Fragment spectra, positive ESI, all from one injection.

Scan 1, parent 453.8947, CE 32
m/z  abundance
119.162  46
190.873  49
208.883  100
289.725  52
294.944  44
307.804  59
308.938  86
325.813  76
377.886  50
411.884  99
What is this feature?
Likely inorganic or metal-containing ion. Confidence 0.65. Retention time: 9.1 min.

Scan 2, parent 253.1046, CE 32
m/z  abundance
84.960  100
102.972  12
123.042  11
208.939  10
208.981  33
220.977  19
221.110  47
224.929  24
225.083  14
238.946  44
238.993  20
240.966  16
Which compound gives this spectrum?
Likely inorganic or metal-containing ion. Confidence 0.80. The spectrum may be mixed. Retention time: 9.2 min.

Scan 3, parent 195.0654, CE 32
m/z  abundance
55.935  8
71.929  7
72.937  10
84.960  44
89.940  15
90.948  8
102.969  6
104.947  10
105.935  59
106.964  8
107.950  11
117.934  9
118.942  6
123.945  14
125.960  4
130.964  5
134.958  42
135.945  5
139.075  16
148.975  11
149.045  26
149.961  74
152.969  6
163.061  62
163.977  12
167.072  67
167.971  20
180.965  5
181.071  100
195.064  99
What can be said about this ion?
Best ion formula, uncertain: C10H11O4+. This scan alone may not settle the call. Much of the strong signal is not assigned to this ion. The spectrum may be mixed. Retention time: 9.2 min.

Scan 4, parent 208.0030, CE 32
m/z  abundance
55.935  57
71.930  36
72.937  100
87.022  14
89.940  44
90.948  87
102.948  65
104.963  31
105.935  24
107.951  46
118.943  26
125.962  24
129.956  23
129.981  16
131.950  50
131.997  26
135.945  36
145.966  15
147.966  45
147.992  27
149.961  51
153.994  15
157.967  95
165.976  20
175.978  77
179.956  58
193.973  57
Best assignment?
Likely inorganic or metal-containing ion. Confidence 0.80. The spectrum may be mixed. Retention time: 9.2 min.

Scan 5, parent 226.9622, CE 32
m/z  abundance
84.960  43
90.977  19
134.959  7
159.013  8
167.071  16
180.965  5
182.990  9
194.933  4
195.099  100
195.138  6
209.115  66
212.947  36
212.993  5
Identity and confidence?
Likely inorganic or metal-containing ion. This scan alone may not settle the call. Confidence 0.78. The spectrum may be mixed. Retention time: 9.2 min.

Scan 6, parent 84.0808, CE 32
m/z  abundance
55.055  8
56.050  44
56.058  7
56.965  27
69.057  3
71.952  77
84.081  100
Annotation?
Composition C5H10N+; not identified further. The spectrum may be mixed. Retention time: 9.2 min.

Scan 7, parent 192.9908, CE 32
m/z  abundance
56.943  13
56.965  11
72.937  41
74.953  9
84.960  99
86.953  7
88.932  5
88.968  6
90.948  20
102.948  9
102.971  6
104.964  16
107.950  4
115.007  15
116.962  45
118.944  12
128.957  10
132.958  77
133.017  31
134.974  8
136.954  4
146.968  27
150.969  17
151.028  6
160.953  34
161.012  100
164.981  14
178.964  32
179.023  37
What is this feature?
Likely inorganic or metal-containing ion. Confidence 0.80. The spectrum may be mixed. Retention time: 9.2 min.

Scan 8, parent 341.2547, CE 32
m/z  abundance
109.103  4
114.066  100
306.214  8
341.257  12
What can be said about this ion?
Low-mass fragments fit 114.066 C4H8N3O+. Ranked ion formulas (unconfirmed): C17H33N4O3+ (score 0.15, explains 53%). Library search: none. Retention time: 9.2 min.

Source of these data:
Organism or sample type: Homo sapiens
Mass spectrometer: Thermo Q Exactive HF-X Orbitrap
Study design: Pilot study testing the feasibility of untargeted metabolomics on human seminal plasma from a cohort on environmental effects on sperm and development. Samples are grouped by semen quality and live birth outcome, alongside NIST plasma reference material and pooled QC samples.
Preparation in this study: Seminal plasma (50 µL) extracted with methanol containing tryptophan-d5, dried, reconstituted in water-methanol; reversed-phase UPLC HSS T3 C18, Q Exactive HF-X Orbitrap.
Material: NIST SRM 1950 blood plasma
Run type: standard
Sample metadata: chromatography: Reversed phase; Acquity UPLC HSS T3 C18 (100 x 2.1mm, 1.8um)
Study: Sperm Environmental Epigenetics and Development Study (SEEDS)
